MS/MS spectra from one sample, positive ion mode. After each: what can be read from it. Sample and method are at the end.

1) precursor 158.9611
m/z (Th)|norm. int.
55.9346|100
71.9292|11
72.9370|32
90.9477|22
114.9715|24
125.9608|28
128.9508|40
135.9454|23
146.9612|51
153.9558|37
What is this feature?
Likely inorganic or metal-containing ion. Retention 4.3 min.

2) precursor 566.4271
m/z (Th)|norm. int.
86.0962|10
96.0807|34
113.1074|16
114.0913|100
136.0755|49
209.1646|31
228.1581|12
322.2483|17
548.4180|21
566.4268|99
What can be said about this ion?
Best ion formula, uncertain: C30H56N5O5+. Retention 4.4 min.
Annotated peaks: 86.0962 C5H12N+; 96.0807 C6H10N+; 113.1074 C6H13N2+; 114.0913 C6H12NO+; 136.0755 C8H10NO+; 209.1646 C12H21N2O+; 322.2483 C18H32N3O2+; 548.4180 C30H54N5O4+ (loss of H2O); 566.4268 C30H56N5O5+ precursor
Structure candidates for C30H55N5O5 [M+H]+, most likely first: O=C1CCCCCNC(=O)CCCCCNC(=O)CCCCCNC(=O)CCCCCNC(=O)CCCCCN1, p=48%; not listed, p=52%

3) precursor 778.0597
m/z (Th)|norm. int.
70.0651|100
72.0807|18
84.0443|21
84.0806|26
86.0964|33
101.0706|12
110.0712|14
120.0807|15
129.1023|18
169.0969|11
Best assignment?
Fragments with one fitting formula: 169.0969 C8H13N2O2+, 129.1023 C6H13N2O+, 120.0807 C8H10N+, 110.0712 C5H8N3+, 101.0706 C4H9N2O+, 86.0964 C5H12N+, 84.0806 C5H10N+, 84.0443 C4H6NO+, 72.0807 C4H10N+, 70.0651 C4H8N+. Formula: undetermined. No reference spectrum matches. Retention 4.4 min.

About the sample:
Source: Mus musculus
Mass spectrometer: Q Exactive
Study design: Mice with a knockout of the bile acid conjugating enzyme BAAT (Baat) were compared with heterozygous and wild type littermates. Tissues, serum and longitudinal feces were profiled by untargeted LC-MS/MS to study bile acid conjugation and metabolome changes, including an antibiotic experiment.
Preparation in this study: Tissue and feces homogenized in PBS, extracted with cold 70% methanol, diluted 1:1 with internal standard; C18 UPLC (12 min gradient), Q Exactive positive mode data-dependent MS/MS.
This injection: material: feces; genotype: Baat knockout; extract: 70% methanol
Study: BAAT knockout mouse metabolome
